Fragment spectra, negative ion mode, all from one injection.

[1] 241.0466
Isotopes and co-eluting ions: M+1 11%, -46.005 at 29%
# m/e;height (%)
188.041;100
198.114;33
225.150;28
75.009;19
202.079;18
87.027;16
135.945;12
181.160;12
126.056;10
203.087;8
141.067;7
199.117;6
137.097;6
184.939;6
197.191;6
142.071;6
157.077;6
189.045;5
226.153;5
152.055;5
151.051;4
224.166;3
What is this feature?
The ion is C9H9N2O6-. A better scan would help confirm this. Some main peaks are unassigned, so the spectrum may be mixed. RT 2.6 min. Energy setting: 30.

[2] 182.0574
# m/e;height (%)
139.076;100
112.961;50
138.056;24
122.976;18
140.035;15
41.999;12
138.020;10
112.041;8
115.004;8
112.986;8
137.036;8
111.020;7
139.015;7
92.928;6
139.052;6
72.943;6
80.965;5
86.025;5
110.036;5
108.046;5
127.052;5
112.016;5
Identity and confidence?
Low-mass fragments fit 140.035 C6H6NO3-, 139.015 C5H3N2O3-, 138.056 C7H8NO2-, 115.004 C4H3O4-, 112.041 C5H6NO2-, 111.020 C4H3N2O2-, 110.036 C4H4N3O-, 86.025 C3H4NO2-. RT 2.6 min. Energy setting: 30.

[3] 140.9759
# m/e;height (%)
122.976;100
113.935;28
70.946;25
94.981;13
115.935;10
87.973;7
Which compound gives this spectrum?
Reads as inorganic or metal-containing ion. RT 2.7 min. Energy setting: 30.

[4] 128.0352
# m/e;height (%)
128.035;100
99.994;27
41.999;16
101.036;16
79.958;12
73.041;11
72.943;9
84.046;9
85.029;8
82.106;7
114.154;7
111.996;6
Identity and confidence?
Best ion formula, uncertain: C5H6NO3-. The spectrum may be mixed. RT 2.7 min. Energy setting: 30.

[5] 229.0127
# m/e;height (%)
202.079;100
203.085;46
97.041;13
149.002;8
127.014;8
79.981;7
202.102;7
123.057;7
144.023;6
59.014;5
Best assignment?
Low-mass fragments fit 97.041 C4H5N2O-, 59.014 C2H3O2-. RT 2.6 min. Energy setting: 30.

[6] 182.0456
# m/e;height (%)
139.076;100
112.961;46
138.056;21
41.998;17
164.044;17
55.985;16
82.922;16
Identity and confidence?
Best ion formula, uncertain: C8H8NO4-. Some main peaks are unassigned, so the spectrum may be mixed. RT 2.6 min. Energy setting: 30.

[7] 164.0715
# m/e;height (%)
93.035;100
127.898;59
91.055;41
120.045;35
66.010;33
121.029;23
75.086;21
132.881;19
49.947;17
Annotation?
C9H10NO2-; most likely C9H11NO2 as [M-H]-. No structure assigned. RT 2.6 min. Energy setting: 30.
Chance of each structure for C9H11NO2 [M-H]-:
2-ethoxybenzamide, CCOc1ccccc1C(N)=O, p=18%
not listed, p=82%
Peaks:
m/z 121.029 C7H5O2- (C2H5N lost)
m/z 120.045 C7H6NO- (C2H4O lost)
m/z 93.035 C6H5O- (C3H5NO lost)
m/z 91.055 C7H7- (C2H3NO2 lost)

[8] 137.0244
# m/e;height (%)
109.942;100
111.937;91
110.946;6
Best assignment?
C7H5O3-; most likely C7H6O3 as [M-H]-. No structure assigned. Some main peaks are unassigned, so the spectrum may be mixed. RT 2.6 min. Energy setting: 30.

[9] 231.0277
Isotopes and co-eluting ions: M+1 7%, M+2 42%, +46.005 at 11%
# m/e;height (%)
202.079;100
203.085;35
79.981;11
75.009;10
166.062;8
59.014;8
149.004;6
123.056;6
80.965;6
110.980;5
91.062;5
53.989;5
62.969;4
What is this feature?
Low-mass fragments fit 123.056 C6H7N2O-, 75.009 C2H3O3-, 59.014 C2H3O2-. RT 2.6 min. Energy setting: 30.

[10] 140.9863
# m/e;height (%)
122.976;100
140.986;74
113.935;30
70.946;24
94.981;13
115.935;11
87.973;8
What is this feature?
Best ion formula, uncertain: C2H5O5S-. Likely class: Organic sulfonic acids and derivatives. The spectrum may be mixed. RT 2.6 min. Energy setting: 30.
Peaks:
m/z 140.986 C2H5O5S- precursor
m/z 122.976 C2H3O4S- (H2O lost)
m/z 94.981 CH3O3S- (CH2O2 lost)

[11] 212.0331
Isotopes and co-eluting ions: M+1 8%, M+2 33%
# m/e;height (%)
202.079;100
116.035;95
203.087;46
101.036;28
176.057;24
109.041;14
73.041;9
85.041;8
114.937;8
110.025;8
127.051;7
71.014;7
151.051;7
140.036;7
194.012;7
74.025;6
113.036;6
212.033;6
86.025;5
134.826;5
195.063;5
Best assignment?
Best ion formula, uncertain: C6H11ClNO5-. RT 2.6 min. Energy setting: 30.

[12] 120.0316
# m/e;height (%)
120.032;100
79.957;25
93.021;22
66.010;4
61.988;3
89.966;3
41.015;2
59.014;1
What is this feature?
Best ion formula, uncertain: C4H2N5-. The spectrum may be mixed. RT 2.6 min. Energy setting: 30.

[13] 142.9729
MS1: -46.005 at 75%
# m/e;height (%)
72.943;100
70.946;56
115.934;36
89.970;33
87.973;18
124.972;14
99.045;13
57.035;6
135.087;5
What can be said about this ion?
Reads as inorganic or metal-containing ion. RT 2.6 min. Energy setting: 30.

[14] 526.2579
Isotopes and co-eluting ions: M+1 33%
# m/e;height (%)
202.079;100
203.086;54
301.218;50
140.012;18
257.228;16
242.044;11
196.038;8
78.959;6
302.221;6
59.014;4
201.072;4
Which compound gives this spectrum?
C26H41NO8P-; most likely C26H42NO8P as [M-H]-. No structure assigned. Likely class: Glycerophospholipids. RT 2.6 min. Energy setting: 30.
Chance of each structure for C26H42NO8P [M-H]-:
CCC=CCC=CCC=CCC=CCC=CCCCC(=O)OC(COC=O)COP(=O)(O)OCCN (in silico), p=9%
CCC=CCC=CCC=CCC=CCC=CCCCC(=O)OCC(COP(=O)(O)OCCN)OC=O (in silico), p=7%
not listed, p=84%
Peaks:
m/z 301.218 C20H29O2-
m/z 257.228 C19H29-
m/z 242.044 C6H13NO7P-
m/z 196.038 C5H11NO5P-
m/z 140.012 C2H7NO4P-
m/z 78.959 O3P-
m/z 59.014 C2H3O2-

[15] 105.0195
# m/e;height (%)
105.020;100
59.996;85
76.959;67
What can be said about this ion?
The ion is C3H5O4-. A better scan would help confirm this. RT 2.6 min. Energy setting: 30.

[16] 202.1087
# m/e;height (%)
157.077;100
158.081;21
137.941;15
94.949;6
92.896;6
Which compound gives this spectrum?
Best ion formula, uncertain: C9H16NO4-. RT 2.6 min. Energy setting: 30.

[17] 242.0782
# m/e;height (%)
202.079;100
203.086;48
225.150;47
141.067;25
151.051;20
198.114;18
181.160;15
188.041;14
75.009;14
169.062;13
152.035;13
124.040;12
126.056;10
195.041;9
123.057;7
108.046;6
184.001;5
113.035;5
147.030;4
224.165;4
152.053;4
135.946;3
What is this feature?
Best ion formula, uncertain: C9H12N3O5-. Some main peaks are unassigned, so the spectrum may be mixed. The spectrum may be mixed. RT 2.6 min. Energy setting: 30.

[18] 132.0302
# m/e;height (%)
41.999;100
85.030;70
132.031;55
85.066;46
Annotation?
The ion is C4H6NO4-. RT 2.6 min. Energy setting: 30.

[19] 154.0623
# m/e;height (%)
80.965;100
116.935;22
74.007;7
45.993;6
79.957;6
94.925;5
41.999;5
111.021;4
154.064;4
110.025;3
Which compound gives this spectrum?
Best ion formula, uncertain: C6H8N3O2-. Some main peaks are unassigned, so the spectrum may be mixed. RT 2.7 min. Energy setting: 30.

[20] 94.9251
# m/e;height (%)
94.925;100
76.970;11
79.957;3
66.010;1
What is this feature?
Reads as inorganic or metal-containing ion. RT 2.6 min. Energy setting: 30.

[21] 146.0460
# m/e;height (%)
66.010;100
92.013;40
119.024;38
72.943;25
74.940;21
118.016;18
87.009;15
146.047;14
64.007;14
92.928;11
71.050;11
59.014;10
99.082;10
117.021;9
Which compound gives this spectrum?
Best ion formula, uncertain: C5H8NO4-. A better scan would help confirm this. RT 2.6 min. Energy setting: 30.

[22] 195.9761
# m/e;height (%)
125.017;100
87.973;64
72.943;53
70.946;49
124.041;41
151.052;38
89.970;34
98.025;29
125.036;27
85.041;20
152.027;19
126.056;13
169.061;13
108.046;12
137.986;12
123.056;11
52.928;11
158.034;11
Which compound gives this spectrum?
No confident match or formula. RT 2.6 min. Energy setting: 30.

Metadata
Acquired on: Thermo Orbitrap Exploris 120
Preparation in this study: Cells scraped in cold 80% methanol, sonicated, dried under nitrogen, reconstituted; HILIC (BEH Amide) negative-mode Orbitrap Exploris 120, m/z 70-1050, MS2 HCD; pooled QC injected every 10 runs.
Run type: pooled QC
Run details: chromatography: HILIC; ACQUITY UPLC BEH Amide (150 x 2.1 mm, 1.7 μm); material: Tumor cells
Study: Comparative Untargeted Metabolomics of TIGAR-Knockout and Control HT29 CL.16E Cells
Accession: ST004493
